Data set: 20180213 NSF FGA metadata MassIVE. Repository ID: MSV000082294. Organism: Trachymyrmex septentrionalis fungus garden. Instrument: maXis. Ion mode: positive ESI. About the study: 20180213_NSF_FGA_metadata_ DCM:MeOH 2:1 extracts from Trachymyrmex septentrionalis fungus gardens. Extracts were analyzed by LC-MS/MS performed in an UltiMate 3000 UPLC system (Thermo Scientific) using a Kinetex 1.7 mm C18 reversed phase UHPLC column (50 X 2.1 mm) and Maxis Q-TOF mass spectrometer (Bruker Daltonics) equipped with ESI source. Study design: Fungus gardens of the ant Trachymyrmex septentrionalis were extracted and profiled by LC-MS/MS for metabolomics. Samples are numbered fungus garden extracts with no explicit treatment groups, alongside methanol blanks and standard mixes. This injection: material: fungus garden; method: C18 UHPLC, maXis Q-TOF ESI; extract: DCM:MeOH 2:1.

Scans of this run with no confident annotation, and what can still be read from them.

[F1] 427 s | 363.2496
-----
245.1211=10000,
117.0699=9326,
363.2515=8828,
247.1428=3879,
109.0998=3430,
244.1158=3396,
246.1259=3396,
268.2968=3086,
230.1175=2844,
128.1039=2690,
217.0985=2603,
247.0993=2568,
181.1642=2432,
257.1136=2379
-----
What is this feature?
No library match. No formula scored well. Fragments with one fitting formula: 117.0699 C9H9+.

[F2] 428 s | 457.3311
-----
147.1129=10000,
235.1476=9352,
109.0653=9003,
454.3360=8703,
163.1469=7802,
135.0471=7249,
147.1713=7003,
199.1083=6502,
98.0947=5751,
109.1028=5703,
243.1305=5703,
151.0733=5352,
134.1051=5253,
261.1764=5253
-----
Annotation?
Best ion formula, uncertain: C29H45O4+. Much of the strong signal is not assigned to this ion.

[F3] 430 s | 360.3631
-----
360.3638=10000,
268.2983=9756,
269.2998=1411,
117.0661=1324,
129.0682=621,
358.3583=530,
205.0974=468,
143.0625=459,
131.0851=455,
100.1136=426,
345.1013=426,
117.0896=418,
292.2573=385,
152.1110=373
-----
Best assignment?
[M]+ of C25H46N; a weak lead is Cetalkonium, CCCCCCCCCCCCCCCC[N+](C)(C)Cc1ccccc1 or something close to it. Class: Benzene and substituted derivatives. (p = 0.62).
Peaks: 360.3638 precursor; 268.2983 C18H38N+; 131.0851 C10H11+
Candidates for C25H46N [M]+, with the chance of each: Cetalkonium, CCCCCCCCCCCCCCCC[N+](C)(C)Cc1ccccc1, p=0.62; not listed, p=0.38

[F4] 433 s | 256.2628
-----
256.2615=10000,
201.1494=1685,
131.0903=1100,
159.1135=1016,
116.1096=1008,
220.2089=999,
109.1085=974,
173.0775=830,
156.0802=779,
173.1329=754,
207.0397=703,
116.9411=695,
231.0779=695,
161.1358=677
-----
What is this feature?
Best ion formula, uncertain: C16H34NO+. This scan alone may not settle the call.

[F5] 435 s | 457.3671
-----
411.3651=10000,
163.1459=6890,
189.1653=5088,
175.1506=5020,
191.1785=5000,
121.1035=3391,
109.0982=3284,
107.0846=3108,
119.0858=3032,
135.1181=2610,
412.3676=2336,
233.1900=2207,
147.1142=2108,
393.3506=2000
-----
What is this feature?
Composition C30H49O3+; not identified further. Much of the strong signal is not assigned to this ion.

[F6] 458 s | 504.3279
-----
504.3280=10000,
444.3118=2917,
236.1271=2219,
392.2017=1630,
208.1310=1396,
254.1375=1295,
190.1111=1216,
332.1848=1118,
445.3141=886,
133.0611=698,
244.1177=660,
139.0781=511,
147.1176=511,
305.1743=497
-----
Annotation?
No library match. No formula scored well. Fragments with one fitting formula: 147.1176 C11H15+.

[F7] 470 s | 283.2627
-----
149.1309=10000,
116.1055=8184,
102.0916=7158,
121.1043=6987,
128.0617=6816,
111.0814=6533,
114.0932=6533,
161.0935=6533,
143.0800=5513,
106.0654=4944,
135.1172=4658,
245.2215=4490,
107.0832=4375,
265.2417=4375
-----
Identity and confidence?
Best ion formula, uncertain: C18H35O2+. Much of the strong signal is not assigned to this ion.

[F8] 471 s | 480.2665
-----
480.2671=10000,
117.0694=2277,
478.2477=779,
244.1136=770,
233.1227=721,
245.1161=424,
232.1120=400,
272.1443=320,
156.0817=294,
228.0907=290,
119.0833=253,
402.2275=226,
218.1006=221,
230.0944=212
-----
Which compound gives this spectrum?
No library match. No formula scored well. Fragments with one fitting formula: 117.0694 C9H9+.
